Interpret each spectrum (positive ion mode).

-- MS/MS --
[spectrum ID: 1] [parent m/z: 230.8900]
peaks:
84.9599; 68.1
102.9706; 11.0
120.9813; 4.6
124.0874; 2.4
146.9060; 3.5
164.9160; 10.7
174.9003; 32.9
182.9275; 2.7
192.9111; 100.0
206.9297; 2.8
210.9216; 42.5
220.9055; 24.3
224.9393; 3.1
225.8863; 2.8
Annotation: Reads as inorganic or metal-containing ion. Confidence 0.80.

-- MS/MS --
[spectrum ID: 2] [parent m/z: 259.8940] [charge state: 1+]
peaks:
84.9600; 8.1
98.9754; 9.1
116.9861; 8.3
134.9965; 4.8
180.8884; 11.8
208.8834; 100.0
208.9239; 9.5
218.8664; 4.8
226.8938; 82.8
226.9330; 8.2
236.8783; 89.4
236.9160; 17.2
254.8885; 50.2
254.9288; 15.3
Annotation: Reads as inorganic or metal-containing ion. Confidence 0.80.

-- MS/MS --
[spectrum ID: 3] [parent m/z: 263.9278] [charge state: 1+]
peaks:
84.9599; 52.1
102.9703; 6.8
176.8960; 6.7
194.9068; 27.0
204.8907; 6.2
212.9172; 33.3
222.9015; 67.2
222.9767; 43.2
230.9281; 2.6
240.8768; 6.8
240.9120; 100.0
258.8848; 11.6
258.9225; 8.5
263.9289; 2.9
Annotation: Reads as inorganic or metal-containing ion. Confidence 0.80.

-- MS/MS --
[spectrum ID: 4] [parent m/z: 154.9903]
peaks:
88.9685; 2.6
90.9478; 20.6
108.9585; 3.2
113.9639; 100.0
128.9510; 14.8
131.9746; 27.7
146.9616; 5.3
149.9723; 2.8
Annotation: Reads as inorganic or metal-containing ion. Confidence 0.80.

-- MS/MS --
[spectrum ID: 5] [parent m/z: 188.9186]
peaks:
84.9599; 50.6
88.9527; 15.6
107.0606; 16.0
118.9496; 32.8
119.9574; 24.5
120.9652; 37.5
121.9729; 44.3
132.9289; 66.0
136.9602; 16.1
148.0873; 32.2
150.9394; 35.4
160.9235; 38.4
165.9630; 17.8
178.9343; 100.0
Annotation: Reads as inorganic or metal-containing ion. Confidence 0.80.

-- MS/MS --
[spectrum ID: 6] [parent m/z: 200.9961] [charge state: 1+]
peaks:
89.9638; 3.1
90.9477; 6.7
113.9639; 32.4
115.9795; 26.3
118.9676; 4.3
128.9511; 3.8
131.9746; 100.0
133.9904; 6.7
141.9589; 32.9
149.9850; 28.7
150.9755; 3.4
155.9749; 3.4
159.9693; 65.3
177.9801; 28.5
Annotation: Reads as inorganic or metal-containing ion. Confidence 0.80.

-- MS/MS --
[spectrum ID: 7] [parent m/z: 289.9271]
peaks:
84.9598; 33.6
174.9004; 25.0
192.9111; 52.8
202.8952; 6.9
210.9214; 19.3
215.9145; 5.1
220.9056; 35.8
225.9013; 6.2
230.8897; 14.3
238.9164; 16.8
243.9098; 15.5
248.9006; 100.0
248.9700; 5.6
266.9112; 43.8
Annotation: Reads as inorganic or metal-containing ion. Confidence 0.80.

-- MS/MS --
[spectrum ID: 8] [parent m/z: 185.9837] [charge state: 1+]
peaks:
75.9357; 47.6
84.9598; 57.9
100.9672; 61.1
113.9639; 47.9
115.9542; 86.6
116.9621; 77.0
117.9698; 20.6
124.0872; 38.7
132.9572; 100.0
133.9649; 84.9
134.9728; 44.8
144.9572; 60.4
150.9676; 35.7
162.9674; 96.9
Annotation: Reads as inorganic or metal-containing ion. Confidence 0.80.

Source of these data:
Instrument: Q Exactive
Run details: run type: blank; method: positive mode, no metal infusion
Title: 06102022 QE pos-mode
Accession: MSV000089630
